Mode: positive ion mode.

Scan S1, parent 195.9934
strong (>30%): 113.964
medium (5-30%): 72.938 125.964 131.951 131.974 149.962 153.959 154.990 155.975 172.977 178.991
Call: Likely inorganic or metal-containing ion. Confidence 0.80. Elutes at 15.3 min.

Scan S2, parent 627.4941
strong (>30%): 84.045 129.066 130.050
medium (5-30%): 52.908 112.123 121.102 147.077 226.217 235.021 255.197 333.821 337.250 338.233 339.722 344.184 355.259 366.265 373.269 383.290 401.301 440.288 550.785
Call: By mass alone: 130.050 C5H8NO3+, 129.066 C5H9N2O2+, 84.045 C4H6NO+. Possible markers: 84.045 (glutamate or glutamine fragment). No confident formula. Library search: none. Elutes at 15.5 min.

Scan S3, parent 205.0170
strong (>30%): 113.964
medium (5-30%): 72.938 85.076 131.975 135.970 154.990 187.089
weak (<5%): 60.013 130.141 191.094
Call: Likely inorganic or metal-containing ion. Confidence 0.80. Elutes at 15.5 min.

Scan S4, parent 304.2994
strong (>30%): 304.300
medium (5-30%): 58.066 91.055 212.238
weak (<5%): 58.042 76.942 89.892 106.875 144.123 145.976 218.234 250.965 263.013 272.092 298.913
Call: [M]+ of C21H38N; a weak lead is Benzododecinium, CCCCCCCCCCCC[N+](C)(C)Cc1ccccc1 or something close to it. This spectrum alone may not be enough to confirm it. Confidence 0.58. Elutes at 15.6 min.
Ranked candidates for C21H38N [M]+: Benzododecinium, CCCCCCCCCCCC[N+](C)(C)Cc1ccccc1 (58%) | something else (42%)

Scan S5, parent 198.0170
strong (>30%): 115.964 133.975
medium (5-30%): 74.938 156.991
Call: Likely inorganic or metal-containing ion. Confidence 0.80. Elutes at 15.6 min.

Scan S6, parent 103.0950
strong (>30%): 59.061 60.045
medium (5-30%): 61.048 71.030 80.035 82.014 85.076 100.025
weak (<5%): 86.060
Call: No confident formula. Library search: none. Elutes at 15.6 min.

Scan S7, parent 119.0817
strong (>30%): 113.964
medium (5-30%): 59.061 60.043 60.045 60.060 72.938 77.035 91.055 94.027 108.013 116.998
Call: Precursor loses C2H4O2 to 59.061. The ion is C4H11N2O2+. This ion alone may not settle the call. Some main peaks are unassigned, so the spectrum may be mixed. Elutes at 15.7 min.

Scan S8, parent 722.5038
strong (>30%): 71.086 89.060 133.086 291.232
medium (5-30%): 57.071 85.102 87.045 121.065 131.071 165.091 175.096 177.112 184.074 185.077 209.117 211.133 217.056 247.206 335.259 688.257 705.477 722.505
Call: [M+NH4]+ of C37H68O12; a weak lead is CCCCCCCCCc1ccc(OCCOCCOCCOCCOCCOCCOCCOCCOCCOCCOCCO)cc1 or something close to it. Class: Phenol ethers. Confidence 0.52. Elutes at 15.7 min.
Ranked candidates for C37H68O12 [M+NH4]+: CCCCCCCCCc1ccc(OCCOCCOCCOCCOCCOCCOCCOCCOCCOCCOCCO)cc1 (37%) | CCCCCCC(C)(C)c1ccc(OCCOCCOCCOCCOCCOCCOCCOCCOCCOCCOCCO)cc1 (11%) | CCC(C)CCC(CC)c1ccc(OCCOCCOCCOCCOCCOCCOCCOCCOCCOCCOCCO)cc1 (6%) | something else (46%)

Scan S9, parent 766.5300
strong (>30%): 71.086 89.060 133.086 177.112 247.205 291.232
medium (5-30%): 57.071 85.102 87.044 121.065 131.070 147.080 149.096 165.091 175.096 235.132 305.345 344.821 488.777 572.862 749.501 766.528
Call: [M+NH4]+ of C39H72O13; a weak lead is CCCCCCCCCc1ccc(OCCOCCOCCOCCOCCOCCOCCOCCOCCOCCOCCOCCO)cc1 or something close to it. Class: Phenol ethers. Confidence 0.53. Elutes at 15.7 min.
Ranked candidates for C39H72O13 [M+NH4]+: CCCCCCCCCc1ccc(OCCOCCOCCOCCOCCOCCOCCOCCOCCOCCOCCOCCO)cc1 (34%) | CCCCCCC(C)(C)c1ccc(OCCOCCOCCOCCOCCOCCOCCOCCOCCOCCOCCOCCO)cc1 (10%) | CCC(C)CCC(CC)c1ccc(OCCOCCOCCOCCOCCOCCOCCOCCOCCOCCOCCOCCO)cc1 (6%) | CCCCC(CCCC)c1ccc(OCCOCCOCCOCCOCCOCCOCCOCCOCCOCCOCCOCCO)cc1 (3%) | something else (47%)

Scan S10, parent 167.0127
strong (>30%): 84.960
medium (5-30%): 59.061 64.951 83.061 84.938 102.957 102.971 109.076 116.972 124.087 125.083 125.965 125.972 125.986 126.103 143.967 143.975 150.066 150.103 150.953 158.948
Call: Likely inorganic or metal-containing ion. Confidence 0.65. Elutes at 15.8 min.

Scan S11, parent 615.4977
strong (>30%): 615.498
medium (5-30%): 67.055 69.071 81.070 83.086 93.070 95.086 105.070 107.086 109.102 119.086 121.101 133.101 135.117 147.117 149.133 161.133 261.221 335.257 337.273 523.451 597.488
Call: Precursor loses H2O to 597.488. Ion formula probably C39H67O5+. Elutes at 15.9 min.

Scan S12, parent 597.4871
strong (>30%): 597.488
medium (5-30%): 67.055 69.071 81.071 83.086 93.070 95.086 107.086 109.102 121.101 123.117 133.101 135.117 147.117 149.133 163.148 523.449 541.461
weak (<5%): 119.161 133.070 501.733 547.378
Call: Ion formula probably C39H65O4+. This ion alone may not settle the call. Confidence 0.84. Elutes at 15.9 min.

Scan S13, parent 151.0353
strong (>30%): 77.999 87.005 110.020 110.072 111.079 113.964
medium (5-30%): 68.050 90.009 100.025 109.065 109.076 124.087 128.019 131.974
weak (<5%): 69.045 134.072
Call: No confident formula. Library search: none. Elutes at 16.0 min.

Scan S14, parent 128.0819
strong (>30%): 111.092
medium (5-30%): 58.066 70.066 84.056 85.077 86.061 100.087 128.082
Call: Precursor loses CO to 100.087. Ion formula probably C5H10N3O+. Elutes at 16.0 min.

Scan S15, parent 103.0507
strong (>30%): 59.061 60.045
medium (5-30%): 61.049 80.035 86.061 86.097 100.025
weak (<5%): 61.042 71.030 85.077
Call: Precursor loses HNCO to 60.045, CO2 to 59.061. C3H7N2O2+; most likely C3H6N2O2 as [M+H]+. No structure assigned. Confidence 0.83. Elutes at 16.0 min.
Ranked candidates for C3H6N2O2 [M+H]+: Cycloserine, NC1CONC1=O (34%) | 3-Amino-2-oxazolidone, NN1CCOC1=O (5%) | something else (61%)

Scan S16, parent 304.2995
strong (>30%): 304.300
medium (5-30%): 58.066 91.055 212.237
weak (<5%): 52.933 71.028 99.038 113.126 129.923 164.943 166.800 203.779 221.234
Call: [M]+ of C21H38N; a weak lead is Benzododecinium, CCCCCCCCCCCC[N+](C)(C)Cc1ccccc1 or something close to it. This spectrum alone may not be enough to confirm it. Confidence 0.59. Elutes at 16.0 min.
Ranked candidates for C21H38N [M]+: Benzododecinium, CCCCCCCCCCCC[N+](C)(C)Cc1ccccc1 (59%) | something else (41%)

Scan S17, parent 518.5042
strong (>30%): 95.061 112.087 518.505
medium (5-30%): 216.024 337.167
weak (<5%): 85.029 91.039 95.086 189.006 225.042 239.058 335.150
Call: [M+H]+ of C33H63N3O; a weak lead is CCCCCCCCCCCCCCCCCCCCCCCCCCCC(=O)NCCc1c[nH]cn1 or something close to it. Class: Fatty Acyls. A better scan would help confirm this. Confidence 0.56. Elutes at 16.0 min.
Ranked candidates for C33H63N3O [M+H]+: CCCCCCCCCCCCCCCCCCCCCCCCCCCC(=O)NCCc1c[nH]cn1 (56%) | something else (44%)

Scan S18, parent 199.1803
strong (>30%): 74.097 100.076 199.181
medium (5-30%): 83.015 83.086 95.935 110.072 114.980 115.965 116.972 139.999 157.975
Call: C11H23N2O+; most likely C11H22N2O as [M+H]+. No structure assigned. A better scan would help confirm this. Confidence 0.91. Elutes at 16.1 min.
Ranked candidates for C11H22N2O [M+H]+: 3-cyclohexyl-1,1-diethylurea, CCN(CC)C(=O)NC1CCCCC1 (46%) | something else (54%)

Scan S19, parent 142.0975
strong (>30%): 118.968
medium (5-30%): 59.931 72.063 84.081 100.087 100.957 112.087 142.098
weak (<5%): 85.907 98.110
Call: Precursor loses C2H2O to 100.087. The ion is C6H12N3O+. This ion alone may not settle the call. Some main peaks are unassigned, so the spectrum may be mixed. Elutes at 16.1 min.

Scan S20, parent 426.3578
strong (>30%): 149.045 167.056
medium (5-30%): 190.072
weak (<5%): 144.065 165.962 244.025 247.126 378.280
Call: Likely siloxane background ion. Confidence 0.95. Elutes at 16.1 min.

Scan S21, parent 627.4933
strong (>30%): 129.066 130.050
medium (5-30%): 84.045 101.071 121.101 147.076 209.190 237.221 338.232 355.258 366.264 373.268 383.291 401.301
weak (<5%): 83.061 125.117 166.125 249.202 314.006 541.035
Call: By mass alone: 130.050 C5H8NO3+, 129.066 C5H9N2O2+, 84.045 C4H6NO+. Possible markers: 84.045 (glutamate or glutamine fragment). No confident formula. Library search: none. Elutes at 16.1 min.

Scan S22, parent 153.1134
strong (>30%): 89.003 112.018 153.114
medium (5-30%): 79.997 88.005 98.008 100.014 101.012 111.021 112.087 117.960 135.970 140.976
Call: Ion formula probably C7H13N4+. Some main peaks are unassigned, so the spectrum may be mixed. Elutes at 16.1 min.

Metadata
Instrument: Q Exactive
Sample: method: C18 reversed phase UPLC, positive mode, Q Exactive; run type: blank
Project: Massive Cotton pos gutcontent faeces
